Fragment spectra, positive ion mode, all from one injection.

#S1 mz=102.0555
strong (>30%): 85.029 [C4H5O2+ (loss of NH3)]
medium (5-30%): 102.055 [precursor] 97.008 88.024 87.068 84.045 [C4H6NO+ (loss of H2O)] 79.019 74.061 [C3H8NO+ (loss of CO)] 60.045 [C2H6NO+ (loss of C2H2O)] 57.034 [C3H5O+ (loss of CH3NO)] 56.966 56.050 [C3H6N+ (loss of CH2O2)]
weak (<5%): 58.066
Interpretation: Ion C4H8NO2+, likely [M+H]+ of C4H7NO2; structure open. Confidence 0.75. RT 16.9 min.
Structure candidates for C4H7NO2 [M+H]+, most likely first: Acetoacetamide, CC(=O)CC(N)=O, p=0.17; not listed, p=0.83

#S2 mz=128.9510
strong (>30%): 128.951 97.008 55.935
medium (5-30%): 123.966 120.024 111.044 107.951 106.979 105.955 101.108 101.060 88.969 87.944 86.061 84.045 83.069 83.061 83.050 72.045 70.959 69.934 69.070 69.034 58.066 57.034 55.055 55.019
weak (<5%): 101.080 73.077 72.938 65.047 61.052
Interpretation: Likely inorganic or metal-containing ion. This scan alone may not settle the call. Confidence 0.78. RT 16.9 min.

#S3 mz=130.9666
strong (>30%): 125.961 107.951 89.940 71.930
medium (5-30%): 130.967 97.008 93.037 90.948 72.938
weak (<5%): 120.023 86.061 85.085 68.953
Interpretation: Likely inorganic or metal-containing ion. Confidence 0.80. RT 17.0 min.

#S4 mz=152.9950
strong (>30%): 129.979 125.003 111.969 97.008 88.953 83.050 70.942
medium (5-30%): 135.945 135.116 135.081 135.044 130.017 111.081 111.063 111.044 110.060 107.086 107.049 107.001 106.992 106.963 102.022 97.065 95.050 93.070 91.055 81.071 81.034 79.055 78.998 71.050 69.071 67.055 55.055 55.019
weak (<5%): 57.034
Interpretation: No confident formula. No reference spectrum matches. RT 16.9 min.

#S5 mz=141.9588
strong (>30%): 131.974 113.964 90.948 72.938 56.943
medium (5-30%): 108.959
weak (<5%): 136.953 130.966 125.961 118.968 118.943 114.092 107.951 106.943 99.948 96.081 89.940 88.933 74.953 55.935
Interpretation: Likely inorganic or metal-containing ion. Confidence 0.80. RT 17.0 min.

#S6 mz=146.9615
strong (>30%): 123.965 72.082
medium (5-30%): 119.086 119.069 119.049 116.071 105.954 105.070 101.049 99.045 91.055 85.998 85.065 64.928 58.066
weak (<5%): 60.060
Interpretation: Likely inorganic or metal-containing ion. This scan alone may not settle the call. Confidence 0.78. RT 16.8 min.

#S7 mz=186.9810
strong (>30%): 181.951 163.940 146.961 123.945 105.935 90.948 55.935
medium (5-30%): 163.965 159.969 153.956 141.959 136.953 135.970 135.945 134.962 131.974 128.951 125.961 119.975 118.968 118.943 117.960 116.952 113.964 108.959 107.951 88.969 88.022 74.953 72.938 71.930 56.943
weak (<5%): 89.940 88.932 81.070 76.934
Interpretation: Likely inorganic or metal-containing ion. Confidence 0.80. RT 16.9 min.

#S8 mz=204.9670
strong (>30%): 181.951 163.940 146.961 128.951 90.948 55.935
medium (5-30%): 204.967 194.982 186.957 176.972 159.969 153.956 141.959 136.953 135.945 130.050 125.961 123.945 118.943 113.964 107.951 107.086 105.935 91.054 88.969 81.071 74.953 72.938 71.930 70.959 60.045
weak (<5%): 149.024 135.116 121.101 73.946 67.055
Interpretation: Likely inorganic or metal-containing ion. Confidence 0.80. RT 16.8 min.

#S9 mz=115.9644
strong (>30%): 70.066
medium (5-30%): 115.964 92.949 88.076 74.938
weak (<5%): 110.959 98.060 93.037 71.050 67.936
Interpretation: Probably not a sample metabolite as such: nickel adduct ion, NiC2H4NO+. This scan alone may not settle the call. Confidence 0.81. RT 16.9 min.

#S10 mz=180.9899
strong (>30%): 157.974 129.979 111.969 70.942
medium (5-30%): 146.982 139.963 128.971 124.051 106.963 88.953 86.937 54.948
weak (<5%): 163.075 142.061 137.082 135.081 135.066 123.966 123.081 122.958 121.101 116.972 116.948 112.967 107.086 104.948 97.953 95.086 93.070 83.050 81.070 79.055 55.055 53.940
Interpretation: Likely inorganic or metal-containing ion. Confidence 0.80. RT 16.9 min.

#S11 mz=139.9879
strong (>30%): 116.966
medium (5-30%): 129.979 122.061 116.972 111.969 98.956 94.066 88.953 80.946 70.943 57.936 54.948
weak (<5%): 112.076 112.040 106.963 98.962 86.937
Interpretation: Likely inorganic or metal-containing ion. Confidence 0.80. RT 16.9 min.

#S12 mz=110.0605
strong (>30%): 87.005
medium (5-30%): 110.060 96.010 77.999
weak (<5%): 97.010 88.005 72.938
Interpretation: Ion formula probably C6H8NO+. Much of the strong signal is not assigned to this ion. RT 17.0 min.

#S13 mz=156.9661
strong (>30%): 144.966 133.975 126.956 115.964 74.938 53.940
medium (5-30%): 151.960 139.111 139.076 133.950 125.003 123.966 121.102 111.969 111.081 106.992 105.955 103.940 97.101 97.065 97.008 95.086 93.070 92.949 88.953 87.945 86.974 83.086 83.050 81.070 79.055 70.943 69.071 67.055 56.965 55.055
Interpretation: Likely inorganic or metal-containing ion. Confidence 0.80. RT 16.9 min.

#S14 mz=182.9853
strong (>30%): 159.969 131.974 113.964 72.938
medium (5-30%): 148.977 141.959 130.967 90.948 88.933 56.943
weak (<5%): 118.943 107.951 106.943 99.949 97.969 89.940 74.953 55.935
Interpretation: Likely inorganic or metal-containing ion. Confidence 0.80. RT 16.9 min.

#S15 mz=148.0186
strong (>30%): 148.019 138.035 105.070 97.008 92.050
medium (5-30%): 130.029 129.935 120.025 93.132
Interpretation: Neutral losses: CO to 120.025. No confident formula. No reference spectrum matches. RT 17.0 min.

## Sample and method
Organism or sample type: Homo sapiens
Study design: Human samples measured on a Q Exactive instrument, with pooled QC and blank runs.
Method: Q Exactive
Title: data grenoble-08-06-2020-blabla
Keywords: chu
